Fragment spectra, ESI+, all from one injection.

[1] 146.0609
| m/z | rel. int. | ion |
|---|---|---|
| 91.0515 | 9 |  |
| 101.0416 | 12 |  |
| 101.9720 | 7 |  |
| 104.0025 | 9 |  |
| 113.9781 | 6 |  |
| 117.0581 | 7 |  |
| 118.0607 | 19 |  |
| 119.0522 | 8 |  |
| 121.0449 | 5 |  |
| 126.0289 | 7 |  |
| 128.0500 | 100 | C9H6N+ |
| 128.9601 | 5 |  |
| 129.0471 | 21 |  |
| 130.0464 | 8 |  |
| 130.0640 | 6 |  |
| 131.0565 | 7 |  |
| 132.0408 | 6 |  |
| 139.1397 | 4 |  |
| 144.0410 | 6 |  |
| 146.0604 | 26 | C9H8NO+ (precursor) |
Annotation: Composition C9H8NO+; not identified further. This scan alone may not settle the call. Confidence 0.93. Eluted at 3.0 min.

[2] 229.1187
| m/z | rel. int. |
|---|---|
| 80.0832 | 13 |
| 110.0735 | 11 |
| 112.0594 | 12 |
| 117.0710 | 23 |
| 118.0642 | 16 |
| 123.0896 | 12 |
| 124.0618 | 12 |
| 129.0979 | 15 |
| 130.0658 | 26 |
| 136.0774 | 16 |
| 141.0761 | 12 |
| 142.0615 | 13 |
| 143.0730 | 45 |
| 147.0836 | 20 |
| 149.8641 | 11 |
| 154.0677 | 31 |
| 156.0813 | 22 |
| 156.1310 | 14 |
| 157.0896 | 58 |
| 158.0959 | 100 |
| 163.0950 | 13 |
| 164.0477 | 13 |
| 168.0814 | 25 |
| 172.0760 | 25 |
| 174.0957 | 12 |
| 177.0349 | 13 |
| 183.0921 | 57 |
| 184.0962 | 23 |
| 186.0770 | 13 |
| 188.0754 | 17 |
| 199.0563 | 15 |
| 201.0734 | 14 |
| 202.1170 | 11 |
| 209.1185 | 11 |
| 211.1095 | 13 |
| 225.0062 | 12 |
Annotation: No annotation. Eluted at 3.0 min.

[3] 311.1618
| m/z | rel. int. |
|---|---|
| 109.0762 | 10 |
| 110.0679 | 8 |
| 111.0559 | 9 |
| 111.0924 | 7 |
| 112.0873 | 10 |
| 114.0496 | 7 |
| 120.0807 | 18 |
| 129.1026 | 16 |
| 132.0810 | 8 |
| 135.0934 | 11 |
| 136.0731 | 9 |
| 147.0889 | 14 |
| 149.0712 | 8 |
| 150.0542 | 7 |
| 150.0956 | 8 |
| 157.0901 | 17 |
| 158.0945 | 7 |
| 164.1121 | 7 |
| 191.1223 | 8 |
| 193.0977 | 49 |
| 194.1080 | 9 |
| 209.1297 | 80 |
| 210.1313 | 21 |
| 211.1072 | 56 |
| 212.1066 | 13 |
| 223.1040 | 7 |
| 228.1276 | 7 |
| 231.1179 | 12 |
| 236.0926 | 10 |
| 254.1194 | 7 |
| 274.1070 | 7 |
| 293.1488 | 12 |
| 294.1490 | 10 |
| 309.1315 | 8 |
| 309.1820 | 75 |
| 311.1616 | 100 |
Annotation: By mass alone: 132.0810 C9H10N+, 120.0807 C8H10N+, 111.0924 C6H11N2+, 111.0559 C5H7N2O+, 109.0762 C6H9N2+. Possible markers: 120.0807 (phenylalanine immonium). Eluted at 2.9 min.

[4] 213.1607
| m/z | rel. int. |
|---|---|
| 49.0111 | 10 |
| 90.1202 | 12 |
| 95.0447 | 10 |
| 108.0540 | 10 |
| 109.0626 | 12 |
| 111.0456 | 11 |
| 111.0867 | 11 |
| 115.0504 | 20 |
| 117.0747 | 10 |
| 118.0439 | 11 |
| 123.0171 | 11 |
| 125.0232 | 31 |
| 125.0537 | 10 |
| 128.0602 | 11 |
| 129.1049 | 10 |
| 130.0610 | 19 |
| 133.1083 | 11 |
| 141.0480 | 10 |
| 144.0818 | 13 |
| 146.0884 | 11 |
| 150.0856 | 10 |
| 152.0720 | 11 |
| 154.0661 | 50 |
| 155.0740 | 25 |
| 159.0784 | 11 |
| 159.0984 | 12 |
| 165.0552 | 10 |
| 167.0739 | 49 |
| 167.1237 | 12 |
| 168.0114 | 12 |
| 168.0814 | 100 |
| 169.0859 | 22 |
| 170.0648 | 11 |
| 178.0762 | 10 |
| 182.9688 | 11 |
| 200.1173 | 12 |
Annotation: By mass alone: 115.0504 C4H7N2O2+. Eluted at 2.8 min.

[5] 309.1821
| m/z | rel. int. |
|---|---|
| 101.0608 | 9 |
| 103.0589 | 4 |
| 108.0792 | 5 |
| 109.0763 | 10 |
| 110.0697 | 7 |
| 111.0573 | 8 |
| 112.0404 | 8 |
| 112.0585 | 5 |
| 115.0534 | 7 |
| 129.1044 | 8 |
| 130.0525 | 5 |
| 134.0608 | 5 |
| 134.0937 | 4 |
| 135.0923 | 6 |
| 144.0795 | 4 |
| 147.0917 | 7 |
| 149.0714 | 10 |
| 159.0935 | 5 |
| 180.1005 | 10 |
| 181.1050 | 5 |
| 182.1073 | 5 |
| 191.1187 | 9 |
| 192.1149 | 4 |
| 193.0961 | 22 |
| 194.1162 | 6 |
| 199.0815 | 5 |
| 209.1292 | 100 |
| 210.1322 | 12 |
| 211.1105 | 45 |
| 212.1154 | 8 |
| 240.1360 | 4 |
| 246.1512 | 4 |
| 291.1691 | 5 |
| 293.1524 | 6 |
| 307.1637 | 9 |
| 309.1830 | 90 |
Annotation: By mass alone: 147.0917 C9H11N2+, 135.0923 C8H11N2+, 112.0404 C5H6NO2+, 109.0763 C6H9N2+, 101.0608 C5H9O2+. Eluted at 2.9 min.

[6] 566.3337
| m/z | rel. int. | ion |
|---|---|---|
| 110.0731 | 28 |  |
| 120.0782 | 12 | C3H10N3O2+ |
| 136.0741 | 8 |  |
| 166.0990 | 14 | C8H12N3O+ |
| 167.0727 | 9 |  |
| 171.0791 | 10 |  |
| 183.1097 | 8 | C4H15N4O4+ |
| 186.1769 | 8 |  |
| 189.0939 | 8 |  |
| 195.0890 | 38 | C8H11N4O2+ |
| 201.1255 | 14 | C9H17N2O3+ |
| 211.1208 | 20 | C9H15N4O2+ |
| 212.1169 | 11 | C10H16N2O3+• |
| 215.1389 | 14 |  |
| 221.1008 | 16 |  |
| 228.1393 | 9 | C15H18NO+ |
| 229.1555 | 38 | C11H21N2O3+ |
| 239.1144 | 100 |  |
| 240.0880 | 10 |  |
| 240.1161 | 19 |  |
| 248.1574 | 14 | C19H20+• |
| 274.1613 | 10 | C20H20N+ |
| 276.1451 | 49 |  |
| 277.1516 | 12 | C10H21N4O5+ |
| 292.1823 | 14 | C19H22N3+ |
| 294.1551 | 41 |  |
| 295.1617 | 16 | C10H23N4O6+ |
| 302.1627 | 61 |  |
| 303.1654 | 11 |  |
| 320.1738 | 28 |  |
| 328.2245 | 16 |  |
| 329.1818 | 9 |  |
| 338.1848 | 47 | C15H24N5O4+ |
| 548.3251 | 10 |  |
| 563.2427 | 8 |  |
| 566.3271 | 18 | C26H44N7O7+ (precursor) |
Annotation: Ion formula probably C26H44N7O7+. Confidence 0.56. Eluted at 2.7 min.

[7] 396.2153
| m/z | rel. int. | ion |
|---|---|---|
| 102.0606 | 12 |  |
| 110.0704 | 18 |  |
| 120.0815 | 30 | C8H10N+ |
| 123.0781 | 14 |  |
| 129.1020 | 12 | C6H13N2O+ |
| 136.0766 | 28 | C8H10NO+ |
| 139.0386 | 12 |  |
| 142.1237 | 15 | C8H16NO+ |
| 155.0711 | 22 | C8H11O3+ |
| 159.0916 | 17 | C10H11N2+ |
| 160.0727 | 13 | C5H10N3O3+ |
| 182.0814 | 19 | C9H12NO3+ |
| 187.1457 | 100 | C9H19N2O2+ |
| 188.1428 | 13 |  |
| 189.0635 | 16 |  |
| 195.1167 | 18 | C15H15+ |
| 196.1269 | 14 |  |
| 201.0829 | 13 |  |
| 202.0990 | 13 | C11H12N3O+ |
| 228.1393 | 13 | C15H18NO+ |
| 241.1368 | 13 |  |
| 242.0880 | 12 |  |
| 245.1220 | 12 | C18H15N+• |
| 253.1691 | 14 | C14H23NO3+• |
| 255.1282 | 13 |  |
| 264.1017 | 13 | C17H14NO2+ |
| 270.0852 | 12 | C11H14N2O6+• |
| 277.1172 | 17 |  |
| 280.1663 | 12 | C14H22N3O3+ |
| 281.1495 | 12 | C14H21N2O4+ |
| 295.1744 | 12 |  |
| 307.1242 | 16 |  |
| 322.1466 | 12 |  |
| 394.1842 | 14 |  |
| 394.2155 | 16 |  |
| 396.2191 | 21 |  |
Annotation: Ion formula probably C19H30N3O6+. Confidence 0.53. Eluted at 2.8 min.
Possible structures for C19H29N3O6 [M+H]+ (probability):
  Thr-Ile-Tyr, CCC(C)C(NC(=O)C(N)C(C)O)C(=O)NC(Cc1ccc(O)cc1)C(=O)O 0.10
  Leu-Thr-Tyr, CC(C)CC(N)C(=O)NC(C(=O)NC(Cc1ccc(O)cc1)C(=O)O)C(C)O 0.05
  Thr-Leu-Tyr, CC(C)CC(NC(=O)C(N)C(C)O)C(=O)NC(Cc1ccc(O)cc1)C(=O)O 0.03
  other 0.82

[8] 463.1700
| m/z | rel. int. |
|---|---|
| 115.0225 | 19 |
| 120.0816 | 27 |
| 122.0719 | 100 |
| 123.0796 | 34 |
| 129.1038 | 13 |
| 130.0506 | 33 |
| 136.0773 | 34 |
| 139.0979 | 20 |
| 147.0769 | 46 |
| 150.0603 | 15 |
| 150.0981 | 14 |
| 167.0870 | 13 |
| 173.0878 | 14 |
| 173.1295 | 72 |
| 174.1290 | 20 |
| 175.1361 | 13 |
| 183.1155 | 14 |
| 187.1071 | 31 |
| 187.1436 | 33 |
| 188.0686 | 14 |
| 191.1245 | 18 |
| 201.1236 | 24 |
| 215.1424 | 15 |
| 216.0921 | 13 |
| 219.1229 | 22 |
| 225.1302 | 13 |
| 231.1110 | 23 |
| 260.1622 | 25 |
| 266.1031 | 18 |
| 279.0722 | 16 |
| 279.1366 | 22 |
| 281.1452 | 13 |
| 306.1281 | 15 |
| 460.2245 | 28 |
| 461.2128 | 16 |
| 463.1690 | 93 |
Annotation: By mass alone: 174.1290 C12H16N+, 147.0769 C5H11N2O3+, 139.0979 C6H11N4+, 136.0773 C8H10NO+, 130.0506 C5H8NO3+, 129.1038 C6H13N2O+, 120.0816 C8H10N+. Possible markers: 136.0773 (tyrosine immonium), 120.0816 (phenylalanine immonium). Eluted at 2.8 min.

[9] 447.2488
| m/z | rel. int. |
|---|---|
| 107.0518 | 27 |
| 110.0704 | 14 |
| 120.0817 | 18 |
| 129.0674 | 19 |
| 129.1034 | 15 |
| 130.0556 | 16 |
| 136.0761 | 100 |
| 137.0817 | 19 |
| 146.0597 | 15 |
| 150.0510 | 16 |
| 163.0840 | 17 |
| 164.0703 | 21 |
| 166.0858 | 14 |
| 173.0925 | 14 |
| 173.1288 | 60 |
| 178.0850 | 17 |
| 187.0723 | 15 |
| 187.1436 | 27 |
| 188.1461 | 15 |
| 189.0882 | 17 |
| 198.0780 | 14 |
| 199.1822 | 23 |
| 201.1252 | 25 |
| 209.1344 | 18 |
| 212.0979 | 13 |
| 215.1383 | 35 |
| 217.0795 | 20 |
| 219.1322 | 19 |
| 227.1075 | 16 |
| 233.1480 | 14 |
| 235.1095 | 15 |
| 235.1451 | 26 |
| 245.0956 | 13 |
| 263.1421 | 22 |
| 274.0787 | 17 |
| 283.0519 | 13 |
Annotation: By mass alone: 173.0925 C7H13N2O3+, 129.1034 C6H13N2O+, 120.0817 C8H10N+. Possible markers: 120.0817 (phenylalanine immonium). Eluted at 3.0 min.

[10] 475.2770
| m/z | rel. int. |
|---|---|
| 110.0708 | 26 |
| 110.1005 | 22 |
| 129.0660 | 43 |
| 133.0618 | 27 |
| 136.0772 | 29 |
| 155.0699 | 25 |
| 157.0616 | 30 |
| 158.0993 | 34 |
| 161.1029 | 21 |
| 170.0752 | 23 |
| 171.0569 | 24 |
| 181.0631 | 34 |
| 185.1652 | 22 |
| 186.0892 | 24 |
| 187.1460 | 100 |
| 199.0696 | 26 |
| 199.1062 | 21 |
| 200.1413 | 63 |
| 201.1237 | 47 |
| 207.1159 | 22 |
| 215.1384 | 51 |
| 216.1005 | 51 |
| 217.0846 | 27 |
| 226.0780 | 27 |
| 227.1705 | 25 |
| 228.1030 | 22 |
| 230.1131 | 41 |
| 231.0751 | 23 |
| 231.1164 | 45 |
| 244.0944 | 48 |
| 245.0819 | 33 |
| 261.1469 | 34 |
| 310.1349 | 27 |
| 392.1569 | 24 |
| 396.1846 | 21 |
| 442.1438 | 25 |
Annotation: By mass alone: 136.0772 C8H10NO+, 129.0660 C5H9N2O2+. Possible markers: 136.0772 (tyrosine immonium). Eluted at 2.8 min.

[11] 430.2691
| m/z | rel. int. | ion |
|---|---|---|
| 120.0783 | 9 |  |
| 127.0872 | 13 | C6H11N2O+ |
| 129.1023 | 11 | C6H13N2O+ |
| 136.0773 | 11 | C8H10NO+ |
| 143.1183 | 100 | C7H15N2O+ |
| 151.0443 | 8 |  |
| 152.0775 | 8 |  |
| 157.1334 | 16 | C8H17N2O+ |
| 171.1138 | 44 | C8H15N2O2+ |
| 171.1502 | 24 | C9H19N2O+ |
| 173.0907 | 15 |  |
| 173.1319 | 12 |  |
| 185.0962 | 10 | C13H13O+ |
| 186.1223 | 9 |  |
| 197.1295 | 10 | C10H17N2O2+ |
| 199.1462 | 13 | C10H19N2O2+ |
| 199.1808 | 11 | C11H23N2O+ |
| 203.0664 | 15 | C7H11N2O5+ |
| 203.1410 | 13 | C9H19N2O3+ |
| 215.1406 | 32 | C10H19N2O3+ |
| 225.1213 | 11 | C6H17N4O5+ |
| 227.1003 | 9 | C5H15N4O6+ |
| 228.1359 | 32 | C10H18N3O3+ |
| 229.1371 | 10 |  |
| 231.1744 | 9 | C16H23O+ |
| 233.1513 | 14 | C10H21N2O4+ |
| 234.0768 | 16 | C12H12NO4+ |
| 247.1128 | 9 |  |
| 248.1335 | 9 |  |
| 249.0871 | 8 |  |
| 255.1325 | 10 | C7H19N4O6+ |
| 271.1316 | 9 | C12H19N2O5+ |
| 272.1628 | 14 |  |
| 295.0942 | 16 |  |
| 306.1685 | 9 | C12H24N3O6+ |
| 414.1725 | 9 |  |
Annotation: Ion formula probably C19H36N5O6+. Confidence 0.53. Eluted at 2.7 min.

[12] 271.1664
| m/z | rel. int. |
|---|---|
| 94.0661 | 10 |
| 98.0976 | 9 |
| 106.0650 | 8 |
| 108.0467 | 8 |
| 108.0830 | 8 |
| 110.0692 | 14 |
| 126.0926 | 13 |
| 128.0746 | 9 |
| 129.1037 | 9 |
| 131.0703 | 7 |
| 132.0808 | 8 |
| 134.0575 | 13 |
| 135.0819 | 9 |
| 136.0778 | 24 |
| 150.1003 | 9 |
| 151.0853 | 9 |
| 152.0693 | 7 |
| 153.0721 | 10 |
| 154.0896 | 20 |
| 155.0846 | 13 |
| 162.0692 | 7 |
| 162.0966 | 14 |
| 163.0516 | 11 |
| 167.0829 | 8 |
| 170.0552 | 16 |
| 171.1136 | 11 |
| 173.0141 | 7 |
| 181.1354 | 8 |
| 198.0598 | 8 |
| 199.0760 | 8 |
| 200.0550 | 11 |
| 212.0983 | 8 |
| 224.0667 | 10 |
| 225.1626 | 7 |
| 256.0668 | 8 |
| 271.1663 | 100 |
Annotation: Ion formula probably C13H23N2O4+. This scan alone may not settle the call. Eluted at 2.8 min.

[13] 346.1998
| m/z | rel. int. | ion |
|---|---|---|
| 110.0728 | 9 |  |
| 112.1163 | 8 |  |
| 120.0815 | 10 | C8H10N+ |
| 124.0747 | 14 |  |
| 127.0871 | 17 | C6H11N2O+ |
| 129.1015 | 16 |  |
| 132.1026 | 8 | C6H14NO2+ |
| 138.0922 | 9 | C8H12NO+ |
| 141.1017 | 25 |  |
| 142.0875 | 27 | C7H12NO2+ |
| 152.0712 | 9 | C8H10NO2+ |
| 156.1020 | 10 | C8H14NO2+ |
| 164.0716 | 8 | C9H10NO2+ |
| 166.0861 | 27 | C9H12NO2+ |
| 169.0974 | 36 | C8H13N2O2+ |
| 183.1104 | 7 |  |
| 184.1089 | 14 | C8H14N3O2+ |
| 187.1079 | 100 | C8H15N2O3+ |
| 188.0675 | 8 | C6H10N3O4+ |
| 193.0777 | 12 |  |
| 195.0892 | 12 | C10H13NO3+• |
| 200.1331 | 8 |  |
| 201.1260 | 37 | C12H15N3+• |
| 210.0927 | 11 |  |
| 212.0927 | 26 | C10H14NO4+ |
| 213.1292 | 8 |  |
| 214.1172 | 10 |  |
| 215.1042 | 16 | C9H15N2O4+ |
| 228.1011 | 8 |  |
| 229.1124 | 14 |  |
| 246.1432 | 14 |  |
| 285.1370 | 8 |  |
| 301.1206 | 9 |  |
| 311.1051 | 8 |  |
| 330.1605 | 10 |  |
| 331.1370 | 8 |  |
Annotation: Ion formula probably C15H28N3O6+. Confidence 0.80. Eluted at 2.8 min.
Possible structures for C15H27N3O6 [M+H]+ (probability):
  Leu-Asp-Val, CC(C)CC(N)C(=O)NC(CC(=O)O)C(=O)NC(C(=O)O)C(C)C 0.10
  Asp-Val-Leu, CC(C)CC(NC(=O)C(NC(=O)C(N)CC(=O)O)C(C)C)C(=O)O 0.06
  Val-Asp-Ile, CCC(C)C(NC(=O)C(CC(=O)O)NC(=O)C(N)C(C)C)C(=O)O 0.06
  other 0.78

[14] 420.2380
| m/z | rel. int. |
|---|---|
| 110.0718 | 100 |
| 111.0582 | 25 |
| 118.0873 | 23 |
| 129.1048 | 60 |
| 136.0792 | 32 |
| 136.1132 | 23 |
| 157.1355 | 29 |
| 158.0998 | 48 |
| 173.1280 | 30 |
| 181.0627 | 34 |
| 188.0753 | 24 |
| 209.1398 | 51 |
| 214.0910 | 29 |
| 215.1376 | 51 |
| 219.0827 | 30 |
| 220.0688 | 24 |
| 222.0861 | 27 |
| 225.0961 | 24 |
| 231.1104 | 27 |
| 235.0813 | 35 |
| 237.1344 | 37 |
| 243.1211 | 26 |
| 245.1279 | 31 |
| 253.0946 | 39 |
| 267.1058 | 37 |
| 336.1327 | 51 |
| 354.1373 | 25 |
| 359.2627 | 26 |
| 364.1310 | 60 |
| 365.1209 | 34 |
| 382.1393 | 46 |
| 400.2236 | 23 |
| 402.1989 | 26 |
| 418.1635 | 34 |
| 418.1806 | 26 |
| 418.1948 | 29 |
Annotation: By mass alone: 136.1132 C9H14N+, 118.0873 C5H12NO2+. Eluted at 2.8 min.

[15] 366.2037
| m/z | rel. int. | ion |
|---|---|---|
| 101.0582 | 13 |  |
| 102.0552 | 13 | C4H8NO2+ |
| 110.0712 | 13 | C5H8N3+ |
| 120.0813 | 34 | C8H10N+ |
| 122.0585 | 12 |  |
| 123.0428 | 17 | C5H5N3O+• |
| 129.1033 | 33 | C6H13N2O+ |
| 136.0759 | 45 | C8H10NO+ |
| 146.0980 | 11 | C10H12N+ |
| 150.0578 | 27 |  |
| 156.0794 | 13 |  |
| 157.0986 | 12 | C7H13N2O2+ |
| 157.1345 | 100 | C8H17N2O+ |
| 159.0898 | 14 |  |
| 162.0618 | 12 |  |
| 164.0421 | 14 |  |
| 164.1104 | 15 |  |
| 165.0532 | 24 | C7H7N3O2+• |
| 168.1189 | 13 |  |
| 170.1174 | 13 | C9H16NO2+ |
| 180.1091 | 13 |  |
| 181.1008 | 13 | C14H13+ |
| 186.0908 | 17 |  |
| 187.1437 | 13 | C9H19N2O2+ |
| 195.1096 | 12 |  |
| 210.1141 | 13 | C11H16NO3+ |
| 221.0966 | 15 | C16H13O+ |
| 223.1078 | 17 | C11H15N2O3+ |
| 234.0826 | 12 |  |
| 238.1111 | 16 | C15H14N2O+• |
| 251.1106 | 13 |  |
| 253.1247 | 12 | C17H17O2+ |
| 275.1013 | 12 |  |
| 285.1605 | 13 | C17H21N2O2+ |
| 364.1568 | 51 |  |
| 364.2005 | 18 |  |
Annotation: Ion formula probably C18H28N3O5+. This scan alone may not settle the call. Confidence 0.72. Eluted at 2.7 min.
Possible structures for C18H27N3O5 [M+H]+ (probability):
  Phe-Ser-Leu, CC(C)CC(NC(=O)C(CO)NC(=O)C(N)Cc1ccccc1)C(=O)O 0.10
  Phe-Ser-Ile, CCC(C)C(NC(=O)C(CO)NC(=O)C(N)Cc1ccccc1)C(=O)O 0.08
  Phe-Leu-Ser, CC(C)CC(NC(=O)C(N)Cc1ccccc1)C(=O)NC(CO)C(=O)O 0.08
  Ser-Phe-Ile, CCC(C)C(NC(=O)C(Cc1ccccc1)NC(=O)C(N)CO)C(=O)O 0.04
  Phe-Ile-Ser, CCC(C)C(NC(=O)C(N)Cc1ccccc1)C(=O)NC(CO)C(=O)O 0.03
  other 0.67

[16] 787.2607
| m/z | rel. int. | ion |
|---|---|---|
| 136.0681 | 4 |  |
| 137.0259 | 4 |  |
| 152.0671 | 4 |  |
| 155.0814 | 4 |  |
| 187.1082 | 4 |  |
| 191.0935 | 4 | C9H11N4O+ |
| 205.0974 | 4 |  |
| 215.1405 | 5 | C10H19N2O3+ |
| 217.0835 | 3 |  |
| 243.1032 | 3 |  |
| 245.1118 | 4 |  |
| 283.1733 | 6 | C8H23N6O5+ |
| 300.1426 | 4 |  |
| 335.0644 | 4 |  |
| 383.2356 | 4 |  |
| 400.2267 | 3 |  |
| 424.2595 | 4 |  |
| 445.2168 | 8 |  |
| 447.1550 | 3 |  |
| 469.6597 | 4 |  |
| 472.2685 | 4 |  |
| 479.2141 | 3 |  |
| 577.2642 | 34 |  |
| 578.2716 | 13 |  |
| 597.2473 | 5 |  |
| 615.3094 | 6 |  |
| 639.2252 | 18 |  |
| 640.2244 | 8 |  |
| 657.2349 | 100 |  |
| 657.3654 | 5 |  |
| 658.2340 | 41 |  |
| 658.3656 | 4 |  |
| 659.2297 | 15 |  |
| 672.3391 | 4 |  |
| 785.4243 | 12 |  |
| 787.2602 | 62 | C31H44N6O16P+ (precursor) |
Annotation: Ion formula probably C31H44N6O16P+. Likely class: Organooxygen compounds. Confidence 0.86. Eluted at 2.9 min.
Possible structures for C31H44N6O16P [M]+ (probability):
  CC1Nc2nc(N)[nH]c(=O)c2[N+]2=CN(c3ccc(CC(O)C(O)C(O)COC4OC(COP(=O)(O)OC(CCC(=O)O)C(=O)O)C(O)C4O)cc3)C(C)C12 0.30
  other 0.70

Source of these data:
Organism: Homo sapiens
Mass spectrometer: maXis
Study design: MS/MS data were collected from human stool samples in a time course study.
Material: stool
Method: maXis instrument, MS/MS
Title: Human Stool Study from Human Stool
